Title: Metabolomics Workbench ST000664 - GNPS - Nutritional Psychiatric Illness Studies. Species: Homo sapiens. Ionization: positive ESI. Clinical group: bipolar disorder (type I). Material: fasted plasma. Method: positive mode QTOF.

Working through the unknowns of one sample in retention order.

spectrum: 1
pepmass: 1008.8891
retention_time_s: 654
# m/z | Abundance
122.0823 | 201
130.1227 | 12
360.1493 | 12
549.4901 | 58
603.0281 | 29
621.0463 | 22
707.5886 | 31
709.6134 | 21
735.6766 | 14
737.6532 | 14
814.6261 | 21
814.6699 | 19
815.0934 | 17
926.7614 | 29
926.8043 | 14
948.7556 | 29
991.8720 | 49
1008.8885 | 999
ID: Tentative composition C63H119NNaO6+. Another ion of the same compound would help confirm this. Confidence 0.69.
Fragment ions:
1008.8885: precursor
991.8720: C63H116NaO6+ loss of NH3
709.6134: C45H82NaO4+
130.1227: C7H16NO+
122.0823: C4H12NO3+

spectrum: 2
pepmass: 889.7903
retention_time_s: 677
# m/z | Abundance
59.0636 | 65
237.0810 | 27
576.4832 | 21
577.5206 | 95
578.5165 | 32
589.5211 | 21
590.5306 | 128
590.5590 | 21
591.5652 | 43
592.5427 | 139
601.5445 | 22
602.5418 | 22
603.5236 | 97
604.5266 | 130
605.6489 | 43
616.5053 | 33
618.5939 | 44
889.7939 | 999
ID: Tentative composition C55H105N2O6+. Another ion of the same compound would help confirm this. Confidence 0.53.
Fragment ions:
889.7939: precursor
616.5053: C39H68O5+•
603.5236: C38H69NO4+•
602.5418: C38H70N2O3+•
590.5306: C38H70O4+•
589.5211: C38H69O4+
578.5165: C36H68NO4+
577.5206: C37H69O4+
576.4832: C35H64N2O4+•

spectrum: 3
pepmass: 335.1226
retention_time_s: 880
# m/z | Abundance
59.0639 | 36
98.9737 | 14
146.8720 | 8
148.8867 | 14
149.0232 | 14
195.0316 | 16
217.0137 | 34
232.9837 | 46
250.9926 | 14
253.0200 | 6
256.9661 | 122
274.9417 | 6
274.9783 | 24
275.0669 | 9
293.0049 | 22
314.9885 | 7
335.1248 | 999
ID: Tentative composition C19H20NaO4+. Another ion of the same compound would help confirm this.

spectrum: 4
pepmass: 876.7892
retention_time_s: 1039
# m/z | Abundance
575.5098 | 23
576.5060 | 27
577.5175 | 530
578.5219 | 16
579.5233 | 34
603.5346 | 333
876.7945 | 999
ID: Tentative composition C55H104NO6+.
